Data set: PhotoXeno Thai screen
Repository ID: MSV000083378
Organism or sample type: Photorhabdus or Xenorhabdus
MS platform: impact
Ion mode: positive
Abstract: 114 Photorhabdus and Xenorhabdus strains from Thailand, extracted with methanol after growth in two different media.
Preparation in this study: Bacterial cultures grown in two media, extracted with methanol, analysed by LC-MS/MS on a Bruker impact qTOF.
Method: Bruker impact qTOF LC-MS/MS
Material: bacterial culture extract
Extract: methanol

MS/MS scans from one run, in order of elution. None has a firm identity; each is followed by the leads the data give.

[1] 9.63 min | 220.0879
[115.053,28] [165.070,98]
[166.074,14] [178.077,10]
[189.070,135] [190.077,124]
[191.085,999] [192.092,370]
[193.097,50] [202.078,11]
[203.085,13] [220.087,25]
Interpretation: Precursor loses CO to 192.092, CH2O to 190.077. No formula scored well. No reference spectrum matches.

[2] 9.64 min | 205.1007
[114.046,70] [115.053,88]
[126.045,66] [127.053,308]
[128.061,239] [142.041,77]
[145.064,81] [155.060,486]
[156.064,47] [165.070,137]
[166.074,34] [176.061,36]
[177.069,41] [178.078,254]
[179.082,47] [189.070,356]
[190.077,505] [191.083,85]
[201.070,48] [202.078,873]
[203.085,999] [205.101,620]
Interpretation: Ion formula probably C16H13+.

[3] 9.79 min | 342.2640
[95.084,390](C7H11+) [96.088,30]
[97.100,31] [105.069,70](C8H9+)
[107.084,49](C8H11+) [109.100,231](C8H13+)
[110.103,24] [119.085,120](C9H11+)
[123.080,27] [123.116,30]
[130.086,92](C6H12NO2+) [132.101,999](C6H14NO2+)
[133.102,99] [135.116,21]
[137.096,26] [147.116,35]
[156.101,29] [175.148,81](C13H19+)
[193.159,18] [222.184,21]
[278.248,84](C18H32NO+ loss of CH2O2 + H2O) [324.253,82](C19H34NO3+ loss of H2O)
Interpretation: Ion formula probably C19H36NO4+. (p = 0.75)

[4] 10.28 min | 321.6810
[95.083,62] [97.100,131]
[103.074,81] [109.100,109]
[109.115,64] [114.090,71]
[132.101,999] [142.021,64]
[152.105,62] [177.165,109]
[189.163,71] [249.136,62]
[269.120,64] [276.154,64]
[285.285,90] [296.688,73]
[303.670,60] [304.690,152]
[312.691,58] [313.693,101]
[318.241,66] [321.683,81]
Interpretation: Small ions: 97.100 C7H13+. No formula scored well. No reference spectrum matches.

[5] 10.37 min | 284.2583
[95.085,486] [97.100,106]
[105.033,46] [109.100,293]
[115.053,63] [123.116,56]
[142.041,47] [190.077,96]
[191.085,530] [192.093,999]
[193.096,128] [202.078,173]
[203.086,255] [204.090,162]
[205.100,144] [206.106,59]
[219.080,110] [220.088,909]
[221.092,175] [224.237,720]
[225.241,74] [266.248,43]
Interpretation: Composition C17H34NO2+; not identified further. Much of the strong signal is not assigned to this ion.

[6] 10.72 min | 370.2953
[95.084,280](C7H11+) [96.088,31]
[97.064,40] [97.100,118](C7H13+)
[105.069,52](C8H9+) [107.084,36]
[109.100,131](C8H13+) [111.116,19]
[119.085,36] [121.100,53](C9H13+)
[123.116,118](C9H15+) [130.085,55](C6H12NO2+)
[132.101,999](C6H14NO2+) [133.104,73]
[137.132,35] [147.116,43](C11H15+)
[197.188,21] [203.179,37]
[283.264,27] [306.277,27]
[324.289,23] [352.283,29]
Interpretation: Ion formula probably C21H40NO4+. Likely class: Carboxylic acids and derivatives. (p = 0.80)

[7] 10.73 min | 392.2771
[95.085,9](C7H11+) [132.103,9](C6H14NO2+)
[133.105,9] [142.051,10]
[149.024,21] [150.027,6]
[153.039,5] [154.083,19](C6H13NNaO2+)
[158.049,6] [170.049,7]
[189.060,6] [196.095,15]
[212.060,6] [220.095,6](C10H15NNaO3+)
[279.193,145] [280.195,17]
[366.225,5] [374.269,16]
[384.243,10] [390.316,7]
[392.277,999](C21H39NNaO4+ precursor)
Interpretation: Ion C21H39NNaO4+, likely [M+Na]+ of C21H39NO4; structure open. Likely class: Carboxylic acids and derivatives. Another ion of the same compound would help confirm this. (p = 0.74)

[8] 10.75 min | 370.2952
[95.084,225](C7H11+) [96.088,23]
[97.063,26] [97.100,91](C7H13+)
[105.068,23] [107.084,31]
[109.100,125](C8H13+) [111.115,25]
[119.085,25] [121.101,45](C9H13+)
[123.116,95](C9H15+) [130.085,40](C6H12NO2+)
[132.101,999](C6H14NO2+) [133.103,67]
[137.132,38] [147.116,45](C11H15+)
[179.179,17] [203.179,29]
[221.190,19] [306.279,29]
[324.288,19] [352.285,35]
Interpretation: Ion formula probably C21H40NO4+. Likely class: Carboxylic acids and derivatives. (p = 0.80)

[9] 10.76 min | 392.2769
[142.054,6] [149.023,10]
[154.083,12] [170.049,10]
[188.060,13] [206.072,10]
[220.087,7] [279.193,141]
[280.197,29] [346.270,7](C20H37NNaO2+ loss of CH2O2)
[366.234,12] [367.236,6]
[374.270,5] [384.243,22]
[385.246,9] [392.277,999](C21H39NNaO4+ precursor)
Interpretation: Ion C21H39NNaO4+, likely [M+Na]+ of C21H39NO4; structure open. Likely class: Carboxylic acids and derivatives. Another ion of the same compound would help confirm this. (p = 0.73)

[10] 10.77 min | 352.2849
[95.084,422](C7H11+) [97.062,80](C6H9O+)
[97.102,167](C7H13+) [99.069,62]
[109.099,190](C8H13+) [119.084,83](C9H11+)
[121.100,134](C9H13+) [123.114,145](C9H15+)
[131.975,74] [132.101,999](C6H14NO2+)
[135.117,83](C10H15+) [151.154,63]
[158.966,80] [163.149,65](C12H19+)
[170.051,114] [172.023,76]
[203.180,67](C15H23+) [205.098,116]
[220.096,63] [278.087,65]
[306.279,132](C20H36NO+ loss of CH2O2) [352.288,72]
Interpretation: Ion formula probably C21H38NO3+. (p = 0.85)

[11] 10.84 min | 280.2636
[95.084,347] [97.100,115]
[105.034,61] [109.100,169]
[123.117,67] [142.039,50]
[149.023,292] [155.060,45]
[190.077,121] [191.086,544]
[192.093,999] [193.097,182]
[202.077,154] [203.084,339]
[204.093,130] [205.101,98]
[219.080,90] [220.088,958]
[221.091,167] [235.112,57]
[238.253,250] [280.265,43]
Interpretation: Precursor loses C2H2O to 238.253. Small ions: 123.117 C9H15+, 97.100 C7H13+. No formula scored well. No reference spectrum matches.

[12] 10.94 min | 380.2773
[108.077,10](C5H11NNa+) [124.043,8]
[132.101,18](C6H14NO2+) [140.038,7]
[142.054,6] [154.084,37]
[158.050,6] [168.068,5]
[170.047,29] [188.058,14]
[196.093,9](C8H15NNaO3+) [206.066,6]
[212.060,10] [267.192,150]
[268.198,29] [269.200,6]
[319.153,8] [354.232,8]
[362.263,7](C20H37NNaO3+ loss of H2O) [372.243,8]
[378.227,5] [380.277,999](C20H39NNaO4+ precursor)
Interpretation: Ion C20H39NNaO4+, likely [M+Na]+ of C20H39NO4; structure open. Another ion of the same compound would help confirm this. (p = 0.78)

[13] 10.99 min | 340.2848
[95.083,39] [97.064,71](C6H9O+)
[97.099,82](C7H13+) [98.059,107](C5H8NO+)
[110.103,63] [115.056,37]
[121.101,128](C9H13+) [122.096,36]
[126.052,42] [132.101,999](C6H14NO2+)
[135.118,96] [136.122,40]
[140.956,47] [149.133,40]
[160.080,60] [163.077,45]
[191.177,120](C14H23+) [192.096,51]
[202.067,37] [203.088,40]
[220.088,90] [340.286,67](C20H38NO3+ precursor)
Interpretation: Ion C20H38NO3+, likely [M+H]+ of C20H37NO3; structure open. Likely class: Carboxylic acids and derivatives. (p = 0.80)

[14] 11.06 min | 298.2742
[95.084,999](C7H11+) [96.088,86]
[97.100,194](C7H13+) [98.059,18]
[98.096,27] [107.085,17]
[109.100,500](C8H13+) [110.103,37]
[111.116,35] [123.116,130](C9H15+)
[124.118,23] [137.131,44](C10H17+)
[142.158,32] [156.174,25]
[165.164,16] [182.190,20]
[221.225,21] [238.253,942](C16H32N+ loss of C2H4O2)
[239.256,157] [256.263,34]
[280.264,123](C18H34NO+ loss of H2O) [281.267,21]
Interpretation: Ion C18H36NO2+, likely [M+H]+ of C18H35NO2; structure open. (p = 0.73).
Structure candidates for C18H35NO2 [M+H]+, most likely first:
CC(=O)NCCCCCCCC=CCCCCCCCO (in silico), p=12%
C=CCCCCCCCCCCCC(O)C(C)NC(C)=O (in silico), p=3%
not listed, p=85%

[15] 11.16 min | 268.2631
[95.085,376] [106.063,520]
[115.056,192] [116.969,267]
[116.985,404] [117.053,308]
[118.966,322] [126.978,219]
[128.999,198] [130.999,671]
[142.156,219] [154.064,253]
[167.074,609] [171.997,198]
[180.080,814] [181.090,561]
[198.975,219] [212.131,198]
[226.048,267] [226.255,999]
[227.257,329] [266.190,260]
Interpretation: Composition C17H34NO+; not identified further. A better scan would help confirm this. Much of the strong signal is not assigned to this ion.

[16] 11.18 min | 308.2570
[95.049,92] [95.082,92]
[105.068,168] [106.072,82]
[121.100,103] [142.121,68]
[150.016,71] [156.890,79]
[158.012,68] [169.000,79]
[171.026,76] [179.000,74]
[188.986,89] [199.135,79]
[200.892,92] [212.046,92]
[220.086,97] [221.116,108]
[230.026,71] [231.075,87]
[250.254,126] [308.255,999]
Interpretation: Composition C17H35NNaO2+; not identified further. Another ion of the same compound would help confirm this.

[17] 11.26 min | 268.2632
[97.099,132](C7H13+) [105.044,78]
[106.003,68] [109.095,63]
[112.007,68] [114.047,89]
[126.966,99] [131.000,188]
[140.000,216] [144.979,63]
[145.002,73] [156.887,92]
[159.016,68] [167.072,186]
[180.083,155] [180.118,92]
[192.955,75] [226.252,999](C15H32N+ loss of C2H2O)
[227.256,136] [228.059,71]
[248.083,75] [268.264,80](C17H34NO+ precursor)
Interpretation: Composition C17H34NO+; not identified further. A better scan would help confirm this. (p = 0.92).
Structure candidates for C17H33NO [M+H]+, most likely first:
CCCCC=CCCCCCCCCCNC(C)=O (in silico), p=13%
not listed, p=87%

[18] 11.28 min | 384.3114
[95.084,232](C7H11+) [97.065,16]
[97.099,31] [105.070,24]
[107.084,30] [109.100,104](C8H13+)
[119.085,47](C9H11+) [121.100,32]
[123.115,21] [130.085,41](C6H12NO2+)
[132.101,999](C6H14NO2+) [133.103,82]
[135.116,15] [137.093,17]
[137.132,22] [147.116,29]
[161.131,18] [217.196,40]
[235.204,27] [320.295,23]
[338.304,15] [366.299,18]
Interpretation: Ion formula probably C22H42NO4+. Likely class: Carboxylic acids and derivatives. (p = 0.89)

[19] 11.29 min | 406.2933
[108.076,21](C5H11NNa+) [129.100,8]
[132.100,14](C6H14NO2+) [154.082,28](C6H13NNaO2+)
[170.048,13] [171.065,8](C8H11O4+)
[188.061,15] [190.075,9]
[206.069,12] [211.143,13]
[220.086,10] [223.990,9]
[235.109,11] [246.044,9]
[293.209,190] [294.211,28]
[380.248,17] [398.262,20]
[403.350,9] [403.708,9]
[404.329,14] [406.292,999](C22H41NNaO4+ precursor)
Interpretation: Ion C22H41NNaO4+, likely [M+Na]+ of C22H41NO4; structure open. Likely class: Carboxylic acids and derivatives. Another ion of the same compound would help confirm this. (p = 0.81)

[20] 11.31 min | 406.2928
[95.085,9](C7H11+) [108.078,11]
[132.101,13](C6H14NO2+) [154.084,24]
[170.048,17] [188.059,11]
[196.092,17](C8H15NNaO3+) [206.071,8]
[293.208,132] [294.211,26]
[295.213,12] [360.286,6](C21H39NNaO2+ loss of CH2O2)
[380.250,12] [388.277,6](C22H39NNaO3+ loss of H2O)
[398.256,23] [404.244,6]
[406.293,999](C22H41NNaO4+ precursor)
Interpretation: Ion C22H41NNaO4+, likely [M+Na]+ of C22H41NO4; structure open. Likely class: Carboxylic acids and derivatives. Another ion of the same compound would help confirm this. (p = 0.82)

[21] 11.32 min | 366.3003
[95.046,99] [95.084,490](C7H11+)
[97.099,85](C7H13+) [105.069,65](C8H9+)
[107.083,97] [109.100,128](C8H13+)
[109.114,60] [119.084,110](C9H11+)
[120.082,91] [121.100,74](C9H13+)
[123.115,97](C9H15+) [129.104,90]
[132.101,999](C6H14NO2+) [133.104,75]
[135.115,75](C10H15+) [147.115,75](C11H15+)
[149.133,68](C11H17+) [212.177,59]
[217.198,150] [220.088,87]
[235.205,57](C16H27O+) [313.804,185]
Interpretation: Ion C22H40NO3+, likely [M+H]+ of C22H39NO3; structure open. (p = 0.70)

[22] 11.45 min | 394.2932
[95.083,23] [124.004,12]
[134.095,12](C9H12N+) [136.071,12](C6H11NNaO+)
[148.075,43](C9H10NO+) [149.023,46]
[154.082,13](C6H13NNaO2+) [160.112,26](C11H14N+)
[162.092,17] [170.050,15]
[175.032,14] [220.165,14](C12H23NNaO+)
[221.088,13] [236.113,16]
[242.189,16] [260.200,63](C15H27NNaO+)
[261.208,12] [281.209,106]
[282.215,17] [303.101,13]
[391.330,14] [394.292,999](C21H41NNaO4+ precursor)
Interpretation: Ion formula probably C21H41NNaO4+. A better scan would help confirm this. (p = 0.55)
